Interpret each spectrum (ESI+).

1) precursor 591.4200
#1 143.104;21
#2 161.126;22
#3 185.130;27
#4 194.127;28
#5 215.179;26
#6 261.114;27
#7 325.279;24
#8 393.364;46
#9 411.362;1000 C29H47O+
#10 412.282;25
#11 412.368;176
#12 413.360;28
#13 429.379;46
#14 430.365;23
#15 433.295;25
#16 570.403;26
#17 589.374;27
#18 589.428;178
Which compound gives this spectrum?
Likely formula C35H58O7 ([M+H]+, ion C35H59O7+). (p = 0.90). Observed at 7.2 min.
Structure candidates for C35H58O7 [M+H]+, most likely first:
47% CCC(CCC(C)C1CCC2C3C(=O)C=C4CC(OC5OC(CO)C(O)C(O)C5O)CCC4(C)C3CCC12C)C(C)C
53% not listed

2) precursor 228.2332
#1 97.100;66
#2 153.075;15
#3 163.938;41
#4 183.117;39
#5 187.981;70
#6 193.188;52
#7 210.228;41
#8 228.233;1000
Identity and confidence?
Ion formula probably C14H30NO+. This scan alone may not settle the call. Observed at 7.3 min.

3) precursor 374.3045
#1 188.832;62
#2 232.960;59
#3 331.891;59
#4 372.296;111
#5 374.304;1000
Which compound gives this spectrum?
Ion formula probably C22H41NNaO2+. Another ion of the same compound would help confirm this. Observed at 7.4 min.

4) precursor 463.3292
#1 104.064;31
#2 223.062;37
#3 239.079;150 C14H11N2O2+
#4 251.081;758 C15H11N2O2+
#5 252.086;214
#6 253.096;41 C15H13N2O2+
#7 264.094;53
#8 277.101;46
#9 294.132;57
#10 334.170;36
#11 350.203;118
#12 351.204;227 C22H27N2O2+
#13 352.205;59
#14 353.216;40
#15 363.206;243 C23H27N2O2+
#16 446.449;32
#17 461.379;32
#18 463.327;1000 C30H43N2O2+ (precursor)
Identity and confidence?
[M+H]+ of C30H42N2O2; a weak lead is 1,4-bis(octylamino)anthracene-9,10-dione, CCCCCCCCNc1ccc(NCCCCCCCC)c2c1C(=O)c1ccccc1C2=O or something close to it. (p = 0.52). Observed at 9.5 min.
Structure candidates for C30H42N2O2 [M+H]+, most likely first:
30% 1,4-bis(2-ethylhexylamino)anthracene-9,10-dione, CCCCC(CC)CNc1ccc(NCC(CC)CCCC)c2c1C(=O)c1ccccc1C2=O
15% 1,4-bis(octylamino)anthracene-9,10-dione, CCCCCCCCNc1ccc(NCCCCCCCC)c2c1C(=O)c1ccccc1C2=O
55% not listed

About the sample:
MS platform: maXis
Run type: blank
Project: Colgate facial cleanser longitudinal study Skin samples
